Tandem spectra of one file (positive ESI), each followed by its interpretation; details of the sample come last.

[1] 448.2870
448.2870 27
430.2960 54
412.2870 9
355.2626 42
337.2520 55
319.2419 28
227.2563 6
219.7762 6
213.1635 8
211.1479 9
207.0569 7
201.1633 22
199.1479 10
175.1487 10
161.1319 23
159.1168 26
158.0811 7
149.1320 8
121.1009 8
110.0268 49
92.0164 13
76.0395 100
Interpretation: Small ions: 161.1319 C12H17+, 159.1168 C12H15+, 76.0395 C2H6NO2+. Formula: undetermined. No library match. Retention 4.7 min.

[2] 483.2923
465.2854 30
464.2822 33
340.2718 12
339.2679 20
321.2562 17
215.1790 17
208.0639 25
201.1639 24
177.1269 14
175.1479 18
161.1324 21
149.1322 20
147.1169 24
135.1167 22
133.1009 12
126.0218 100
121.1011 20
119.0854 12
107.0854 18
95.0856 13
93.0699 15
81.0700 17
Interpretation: Small ions: 161.1324 C12H17+, 147.1169 C11H15+, 135.1167 C10H15+. Formula: undetermined. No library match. Retention 4.5 min.

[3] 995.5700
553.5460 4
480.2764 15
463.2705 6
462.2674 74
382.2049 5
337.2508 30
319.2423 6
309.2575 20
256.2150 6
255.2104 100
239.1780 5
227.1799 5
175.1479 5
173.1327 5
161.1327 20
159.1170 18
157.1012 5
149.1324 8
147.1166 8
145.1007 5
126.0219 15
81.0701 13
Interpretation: Small ions: 161.1327 C12H17+, 159.1170 C12H15+, 81.0701 C6H9+. Formula: undetermined. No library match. Retention 4.2 min.

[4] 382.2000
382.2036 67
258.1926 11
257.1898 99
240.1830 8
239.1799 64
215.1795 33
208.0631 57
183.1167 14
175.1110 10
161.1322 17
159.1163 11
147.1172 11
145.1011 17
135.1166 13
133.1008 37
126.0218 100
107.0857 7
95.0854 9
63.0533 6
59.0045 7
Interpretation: Small ions: 161.1322 C12H17+, 145.1011 C11H13+, 133.1008 C10H13+. Formula: undetermined. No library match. Retention 4.6 min.

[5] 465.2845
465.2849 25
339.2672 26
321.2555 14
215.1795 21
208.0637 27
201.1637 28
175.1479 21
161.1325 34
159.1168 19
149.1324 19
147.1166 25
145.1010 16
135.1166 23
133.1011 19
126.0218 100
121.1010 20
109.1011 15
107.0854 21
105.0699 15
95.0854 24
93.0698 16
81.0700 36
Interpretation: Small ions: 161.1325 C12H17+, 147.1166 C11H15+, 81.0700 C6H9+. Formula: undetermined. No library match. Retention 4.2 min.

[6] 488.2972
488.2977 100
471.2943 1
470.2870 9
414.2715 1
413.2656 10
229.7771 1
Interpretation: Neutral losses: H2O to 470.2870, C2H5NO2 to 413.2656. [M+Na]+ of C26H43NO6; probably glycocholic acid, CC(CCC(=O)NCC(=O)O)C1CCC2C3C(O)CC4CC(O)CCC4(C)C3CC(O)C12C or a near isomer. Likely class: Steroids and steroid derivatives. Retention 4.5 min.
Chance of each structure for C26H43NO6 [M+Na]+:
  glycocholic acid, CC(CCC(=O)NCC(=O)O)C1CCC2C3C(O)CC4CC(O)CCC4(C)C3CC(O)C12C 39%
  CC(CCC(=O)NCC(=O)O)C1CCC2C3CC(O)C4CC(O)CCC4(C)C3CC(O)C12C 11%
  CC(CCC(=O)NCC(=O)O)C1CCC2C3(O)CCC4CC(O)CCC4(C)C3CC(O)C12C 5%
  not listed 45%

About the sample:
Organism: Rattus
Acquired on: Q Exactive
Preparation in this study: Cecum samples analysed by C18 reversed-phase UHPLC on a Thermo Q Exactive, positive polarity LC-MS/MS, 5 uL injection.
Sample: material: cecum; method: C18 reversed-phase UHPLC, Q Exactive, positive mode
Study: SEED - Rat Cecum
